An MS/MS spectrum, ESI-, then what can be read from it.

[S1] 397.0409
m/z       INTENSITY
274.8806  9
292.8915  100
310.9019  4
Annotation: Likely inorganic or metal-containing ion. Confidence 0.65.
